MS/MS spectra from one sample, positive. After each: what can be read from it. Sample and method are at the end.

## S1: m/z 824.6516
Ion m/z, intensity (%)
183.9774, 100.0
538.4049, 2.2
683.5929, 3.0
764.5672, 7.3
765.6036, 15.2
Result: Ion C48H91NO7P+, likely [M+H]+ of C48H90NO7P; structure open. This scan alone may not settle the call. Confidence 0.80. Observed at 23.0 min.
Assigned peaks: 765.6036 C45H84NO6P+•

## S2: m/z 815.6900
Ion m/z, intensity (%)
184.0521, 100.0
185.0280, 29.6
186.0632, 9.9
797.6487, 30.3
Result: A weak lead: SM 42:2;O2, C47H93N2O6P, [M+H]+. What was isolated is the M+2 isotope of that ion. Confidence 0.51. Observed at 23.1 min.

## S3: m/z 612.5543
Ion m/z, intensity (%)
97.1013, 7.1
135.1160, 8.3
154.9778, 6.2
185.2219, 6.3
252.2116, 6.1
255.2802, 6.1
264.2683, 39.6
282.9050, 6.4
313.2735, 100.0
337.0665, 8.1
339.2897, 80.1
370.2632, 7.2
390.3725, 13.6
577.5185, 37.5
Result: Tentative composition C37H74NO5+. Likely class: Glycerolipids. This scan alone may not settle the call. Confidence 0.90. Observed at 23.2 min.
Assigned peaks: 97.1013 C7H13+; 135.1160 C10H15+; 264.2683 C18H34N+; 313.2735 C19H37O3+; 339.2897 C21H39O3+; 577.5185 C37H69O4+ (H2O + NH3 lost)

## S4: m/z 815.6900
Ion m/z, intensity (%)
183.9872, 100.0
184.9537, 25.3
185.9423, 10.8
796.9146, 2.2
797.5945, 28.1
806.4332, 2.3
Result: Tentative composition C47H94N2O6P+. What was isolated is the M+2 isotope of that ion. Observed at 23.3 min.

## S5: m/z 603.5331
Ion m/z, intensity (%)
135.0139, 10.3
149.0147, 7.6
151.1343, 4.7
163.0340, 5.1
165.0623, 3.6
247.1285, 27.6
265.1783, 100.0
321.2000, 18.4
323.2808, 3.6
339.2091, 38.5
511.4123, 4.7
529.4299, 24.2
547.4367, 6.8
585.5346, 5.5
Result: Composition C39H71O4+; not identified further. This scan alone may not settle the call. Observed at 23.3 min.

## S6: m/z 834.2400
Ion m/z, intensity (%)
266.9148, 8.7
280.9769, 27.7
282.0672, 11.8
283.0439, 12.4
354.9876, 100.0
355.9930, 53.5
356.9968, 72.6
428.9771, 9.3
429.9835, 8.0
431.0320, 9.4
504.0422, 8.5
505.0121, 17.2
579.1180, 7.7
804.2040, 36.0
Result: Likely siloxane background ion. This scan alone may not settle the call. Confidence 0.93. Observed at 23.4 min.

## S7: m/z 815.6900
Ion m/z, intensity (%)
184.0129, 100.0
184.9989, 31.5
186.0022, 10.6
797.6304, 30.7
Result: A weak lead: SM 42:2;O2, C47H93N2O6P, [M+H]+. What was isolated is the M+2 isotope of that ion. Confidence 0.56. Observed at 23.4 min.

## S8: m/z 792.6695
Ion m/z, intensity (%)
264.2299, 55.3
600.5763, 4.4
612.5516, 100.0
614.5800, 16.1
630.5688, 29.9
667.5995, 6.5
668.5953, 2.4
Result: Composition C48H90NO7+; not identified further. This scan alone may not settle the call. Observed at 23.4 min.

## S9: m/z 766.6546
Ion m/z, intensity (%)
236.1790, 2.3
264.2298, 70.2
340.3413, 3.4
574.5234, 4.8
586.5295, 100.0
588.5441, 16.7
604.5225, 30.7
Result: Composition C46H88NO7+; not identified further. This scan alone may not settle the call. Observed at 23.5 min.

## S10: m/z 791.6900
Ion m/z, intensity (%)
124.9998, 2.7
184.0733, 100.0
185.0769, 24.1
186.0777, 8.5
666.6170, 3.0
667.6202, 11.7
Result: A weak lead: PE-Cer 43:0;O2, C45H93N2O6P, [M+H]+. What was isolated is the M+2 isotope of that ion. Confidence 0.52. Observed at 23.6 min.

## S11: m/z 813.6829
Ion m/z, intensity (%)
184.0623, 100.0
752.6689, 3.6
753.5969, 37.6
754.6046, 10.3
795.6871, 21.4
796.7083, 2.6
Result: Probably SM 42:2;O2, C47H93N2O6P, as [M+H]+. This scan alone may not settle the call. Confidence 0.75. Observed at 23.7 min.
Assigned peaks: 184.0623 C11H8N2O+•

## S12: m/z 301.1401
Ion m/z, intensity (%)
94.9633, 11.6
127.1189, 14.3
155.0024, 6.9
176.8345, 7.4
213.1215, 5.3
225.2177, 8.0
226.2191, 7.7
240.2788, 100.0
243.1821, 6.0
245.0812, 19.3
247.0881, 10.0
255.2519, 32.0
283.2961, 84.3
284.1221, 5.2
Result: Composition C16H22NaO4+; not identified further. Another ion of the same compound would help confirm this. Observed at 23.9 min.

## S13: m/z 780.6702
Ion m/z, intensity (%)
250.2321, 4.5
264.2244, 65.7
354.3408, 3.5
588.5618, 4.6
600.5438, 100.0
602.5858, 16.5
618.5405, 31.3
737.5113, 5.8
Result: Composition C47H90NO7+; not identified further. This scan alone may not settle the call. Observed at 23.9 min.

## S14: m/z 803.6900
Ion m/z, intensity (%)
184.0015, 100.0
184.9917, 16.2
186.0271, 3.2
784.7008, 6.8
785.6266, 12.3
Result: Tentative composition C46H94N2O6P+. What was isolated is the M+2 isotope of that ion. Confidence 0.69. Observed at 23.9 min.

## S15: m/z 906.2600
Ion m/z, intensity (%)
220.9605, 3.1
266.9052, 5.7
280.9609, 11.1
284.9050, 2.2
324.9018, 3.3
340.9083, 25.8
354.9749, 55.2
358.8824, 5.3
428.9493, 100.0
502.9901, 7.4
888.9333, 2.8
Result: Likely siloxane background ion. This scan alone may not settle the call. Confidence 0.93. Observed at 24.0 min.

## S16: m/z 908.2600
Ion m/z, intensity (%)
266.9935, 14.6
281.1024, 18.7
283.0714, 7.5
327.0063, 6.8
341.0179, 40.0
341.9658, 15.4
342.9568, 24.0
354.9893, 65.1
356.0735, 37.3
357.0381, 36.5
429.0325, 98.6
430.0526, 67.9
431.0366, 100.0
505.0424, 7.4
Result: Likely siloxane background ion. This scan alone may not settle the call. Confidence 0.93. Observed at 24.0 min.

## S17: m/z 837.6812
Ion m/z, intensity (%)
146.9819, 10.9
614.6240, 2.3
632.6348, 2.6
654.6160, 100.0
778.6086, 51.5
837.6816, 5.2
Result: Probably SM 42:1;O2, C47H95N2O6P, as [M+Na]+. Confidence 0.83. Observed at 24.1 min.
Assigned peaks: 146.9819 C2H5NaO4P+; 778.6086 C44H86NNaO6P+ (C3H9N lost); 837.6816 C47H95N2NaO6P+ precursor

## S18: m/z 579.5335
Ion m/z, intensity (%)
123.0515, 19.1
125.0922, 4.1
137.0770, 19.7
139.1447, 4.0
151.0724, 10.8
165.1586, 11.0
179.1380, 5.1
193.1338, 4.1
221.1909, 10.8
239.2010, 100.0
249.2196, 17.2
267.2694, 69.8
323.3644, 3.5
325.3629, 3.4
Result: Tentative composition C37H71O4+. Observed at 24.1 min.

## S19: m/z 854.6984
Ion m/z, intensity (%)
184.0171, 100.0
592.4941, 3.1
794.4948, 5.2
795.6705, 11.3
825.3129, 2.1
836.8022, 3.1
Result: Tentative composition C50H97NO7P+. This scan alone may not settle the call. Observed at 24.1 min.

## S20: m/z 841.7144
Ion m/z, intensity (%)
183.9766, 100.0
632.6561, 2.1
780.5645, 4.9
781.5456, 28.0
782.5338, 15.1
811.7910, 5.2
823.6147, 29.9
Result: Tentative composition C49H98N2O6P+. This scan alone may not settle the call. Observed at 24.1 min.

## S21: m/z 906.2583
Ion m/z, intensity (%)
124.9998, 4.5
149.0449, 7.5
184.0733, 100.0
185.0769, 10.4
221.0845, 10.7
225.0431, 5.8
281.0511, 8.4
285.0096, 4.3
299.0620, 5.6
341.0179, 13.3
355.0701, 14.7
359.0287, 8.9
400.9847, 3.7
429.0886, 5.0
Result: Likely siloxane background ion. Confidence 0.95. Observed at 24.1 min.

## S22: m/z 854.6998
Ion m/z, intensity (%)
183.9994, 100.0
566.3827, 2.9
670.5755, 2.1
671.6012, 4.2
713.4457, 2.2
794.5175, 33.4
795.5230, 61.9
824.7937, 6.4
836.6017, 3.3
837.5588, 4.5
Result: Tentative composition C50H97NO7P+. This scan alone may not settle the call. Observed at 24.3 min.

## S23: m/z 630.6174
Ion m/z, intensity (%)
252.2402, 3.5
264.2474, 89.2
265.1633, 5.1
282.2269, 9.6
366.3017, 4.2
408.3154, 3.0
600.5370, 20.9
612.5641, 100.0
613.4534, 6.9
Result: Tentative composition C42H80NO2+. This scan alone may not settle the call. Some main peaks are unassigned, so the spectrum may be mixed. Observed at 24.3 min.

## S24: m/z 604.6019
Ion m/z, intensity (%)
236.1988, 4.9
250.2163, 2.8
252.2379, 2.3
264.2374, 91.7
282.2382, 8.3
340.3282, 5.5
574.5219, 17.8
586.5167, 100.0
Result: Composition C40H78NO2+; not identified further. This scan alone may not settle the call. Some main peaks are unassigned, so the spectrum may be mixed. Observed at 24.4 min.

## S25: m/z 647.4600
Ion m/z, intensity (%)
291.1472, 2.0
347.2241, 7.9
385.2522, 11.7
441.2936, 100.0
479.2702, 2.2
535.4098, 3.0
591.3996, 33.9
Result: Tentative composition C42H64O3P+. This scan alone may not settle the call. Observed at 24.5 min.

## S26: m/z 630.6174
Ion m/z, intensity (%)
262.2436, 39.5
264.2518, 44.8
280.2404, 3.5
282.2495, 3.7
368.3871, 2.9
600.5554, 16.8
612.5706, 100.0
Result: Tentative composition C42H80NO2+. This scan alone may not settle the call. Some main peaks are unassigned, so the spectrum may be mixed. Observed at 24.5 min.

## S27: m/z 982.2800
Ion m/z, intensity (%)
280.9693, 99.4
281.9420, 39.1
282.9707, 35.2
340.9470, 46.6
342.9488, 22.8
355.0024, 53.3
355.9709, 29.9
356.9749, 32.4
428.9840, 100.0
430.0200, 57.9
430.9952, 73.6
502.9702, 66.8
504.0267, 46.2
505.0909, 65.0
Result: Tentative composition C43H52NO25+. This scan alone may not settle the call. Confidence 0.73. Observed at 24.5 min.
Assigned peaks: 340.9470 C4H5O18+; 355.0024 C9H9NO14+•; 430.9952 C11H11O18+; 504.0267 C17H14NO17+; 505.0909 C30H17O8+

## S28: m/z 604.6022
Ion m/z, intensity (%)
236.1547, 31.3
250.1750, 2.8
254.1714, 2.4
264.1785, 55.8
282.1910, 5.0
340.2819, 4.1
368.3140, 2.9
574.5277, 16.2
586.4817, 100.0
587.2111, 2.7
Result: Composition C40H78NO2+; not identified further. This scan alone may not settle the call. Some main peaks are unassigned, so the spectrum may be mixed. Observed at 24.6 min.

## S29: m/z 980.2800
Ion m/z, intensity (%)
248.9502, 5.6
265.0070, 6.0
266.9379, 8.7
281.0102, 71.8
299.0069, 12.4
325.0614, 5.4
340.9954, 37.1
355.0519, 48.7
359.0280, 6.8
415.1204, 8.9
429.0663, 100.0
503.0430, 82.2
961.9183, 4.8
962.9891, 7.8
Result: Likely siloxane background ion. This scan alone may not settle the call. Confidence 0.89. Observed at 24.7 min.

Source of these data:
Species: Homo sapiens
Instrument: LTQ Velos ETD
Method: LC-MS/MS lipidomics, positive mode
Clinical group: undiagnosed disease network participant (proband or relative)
Material: blood plasma
Title: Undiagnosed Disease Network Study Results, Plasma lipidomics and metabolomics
